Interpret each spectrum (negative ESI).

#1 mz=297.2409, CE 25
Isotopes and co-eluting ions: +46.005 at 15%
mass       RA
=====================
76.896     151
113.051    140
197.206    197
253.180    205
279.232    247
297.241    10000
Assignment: Tentative composition C18H33O3-. A better scan would help confirm this. It comes off at 2.2 min.

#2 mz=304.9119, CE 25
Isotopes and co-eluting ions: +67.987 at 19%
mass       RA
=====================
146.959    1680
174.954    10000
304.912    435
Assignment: Reads as inorganic or metal-containing ion. A better scan would help confirm this. It comes off at 2.2 min.

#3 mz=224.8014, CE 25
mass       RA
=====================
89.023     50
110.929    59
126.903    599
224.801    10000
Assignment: Reads as inorganic or metal-containing ion. A better scan would help confirm this. It comes off at 2.2 min.

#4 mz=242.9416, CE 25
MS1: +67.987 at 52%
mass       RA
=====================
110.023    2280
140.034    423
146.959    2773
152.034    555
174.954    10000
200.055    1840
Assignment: Reads as inorganic or metal-containing ion. It comes off at 2.2 min.

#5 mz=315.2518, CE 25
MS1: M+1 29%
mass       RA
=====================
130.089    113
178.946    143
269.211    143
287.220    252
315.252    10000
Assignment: Tentative composition C18H35O4-. It comes off at 2.3 min.
Annotated peaks: m/z 315.252 C18H35O4- (precursor); m/z 287.220 C16H31O4- loss of C2H4; m/z 269.211 C16H29O3- loss of C2H6O

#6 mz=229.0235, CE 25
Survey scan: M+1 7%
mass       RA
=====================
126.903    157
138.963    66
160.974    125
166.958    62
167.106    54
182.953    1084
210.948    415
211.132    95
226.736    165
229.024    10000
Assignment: Reads as inorganic or metal-containing ion. It comes off at 2.3 min.

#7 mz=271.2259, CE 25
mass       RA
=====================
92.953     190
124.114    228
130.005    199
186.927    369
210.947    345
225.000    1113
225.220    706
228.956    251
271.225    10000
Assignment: Ion formula C16H31O3-; adduct and structure open. A better scan would help confirm this. It comes off at 2.3 min.

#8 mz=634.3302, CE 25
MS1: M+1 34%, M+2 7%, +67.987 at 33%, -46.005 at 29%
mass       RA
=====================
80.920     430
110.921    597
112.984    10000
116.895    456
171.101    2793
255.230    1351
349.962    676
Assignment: Tentative composition C30H53NO11P-. Another ion of the same compound would help confirm this. Much of the strong signal is not assigned to this ion. It comes off at 2.3 min.

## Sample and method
Mass spectrometer: Thermo Q Exactive Plus Orbitrap
Run details: run type: pooled QC; method: negative mode, reversed phase C18; chromatography: Reversed phase; ACQUITY UPLC CSH C18 (100 x 2.1mm,1.7um); material: Liver
Dataset: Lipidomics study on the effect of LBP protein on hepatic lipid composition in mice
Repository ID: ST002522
